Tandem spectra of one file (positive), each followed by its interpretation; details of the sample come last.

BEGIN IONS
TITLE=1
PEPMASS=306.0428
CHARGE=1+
88.0214 5 C3H6NS+
107.0486 7 C7H7O+
143.9909 17 C3H7NNaS2+
159.0913 10
185.0417 91
306.0421 100 C9H17NNaO5S2+ (precursor)
END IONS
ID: [M+Na]+ of C9H17NO5S2, probably CN(C)C(=S)SC1OC(CO)C(O)C(O)C1O. Estimated probability 0.74. RT 0.8 min.
Ranked candidates for C9H17NO5S2 [M+Na]+: CN(C)C(=S)SC1OC(CO)C(O)C(O)C1O (0.74); something else (0.26)

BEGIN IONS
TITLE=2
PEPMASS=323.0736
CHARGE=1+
161.0204 13 C7H6NaO3+
161.0701 3
185.0418 72 C6H10NaO5+
323.0731 100 C13H16NaO8+ (precursor)
END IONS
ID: Likely formula C13H16O8 ([M+Na]+, ion C13H16NaO8+). Estimated probability 0.77. RT 0.8 min.
Ranked candidates for C13H16O8 [M+Na]+: Benzoic acid + 1O, O-Hex, O=C(O)c1ccccc1OC1OC(CO)C(O)C(O)C1O (0.07); 1-(4-Hydroxybenzoyl)glucose, O=C(OC1OC(CO)C(O)C(O)C1O)c1ccc(O)cc1 (0.07); O=C(O)c1cccc(OC2OC(CO)C(O)C(O)C2O)c1 (0.06); glucosyl salicylate, O=C(OC1OC(CO)C(O)C(O)C1O)c1ccccc1O (0.03); something else (0.77)

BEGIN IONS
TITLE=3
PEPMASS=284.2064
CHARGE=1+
88.0214 15
89.0595 72 C4H9O2+
122.0089 34
133.0857 67 C6H13O3+
151.0966 4
177.1118 10
195.1223 3
239.1486 100 C10H23O6+ loss of C2H7N
END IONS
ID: Tentatively 3,6,9,12,15-Pentaoxaheptadecan-1-ol, CCOCCOCCOCCOCCOCCO (C12H26O6, [M+NH4]+). Class: Organooxygen compounds. Estimated probability 0.53. RT 1.0 min.
Ranked candidates for C12H26O6 [M+NH4]+: 3,6,9,12,15-Pentaoxaheptadecan-1-ol, CCOCCOCCOCCOCCOCCO (0.53); something else (0.47)

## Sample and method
Source: Cucumis melo and Bacillus subtilis
Mass spectrometer: Q Exactive
Preparation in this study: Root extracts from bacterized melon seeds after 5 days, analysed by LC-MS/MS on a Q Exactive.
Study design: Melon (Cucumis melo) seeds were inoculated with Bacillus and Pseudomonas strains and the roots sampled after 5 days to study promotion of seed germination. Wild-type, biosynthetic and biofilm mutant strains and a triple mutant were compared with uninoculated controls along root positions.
Material: seed root
Time: 5 days
Setting: root position: inicio
Genotype: fen knockout
Strain: FZB42
Project: Bacterized roots 3
Keywords: bacterial interactions
